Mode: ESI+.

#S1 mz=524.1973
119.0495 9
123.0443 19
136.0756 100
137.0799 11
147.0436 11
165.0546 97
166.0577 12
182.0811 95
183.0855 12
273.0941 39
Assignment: Best ion formula, uncertain: C21H34NO14+. This ion alone may not settle the call. Estimated probability 0.63. It comes off at 20 s.
Peak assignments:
m/z 119.0495 C8H7O+
m/z 123.0443 C7H7O2+
m/z 136.0756 C8H10NO+
m/z 147.0436 C9H7O2+
m/z 165.0546 C9H9O3+
m/z 182.0811 C9H12NO3+

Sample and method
Source given for the study: food metagenome
MS platform: maXis
Sample: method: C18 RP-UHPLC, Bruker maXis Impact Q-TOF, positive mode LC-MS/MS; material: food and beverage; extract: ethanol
Project: Global Foodomics dataset 3500
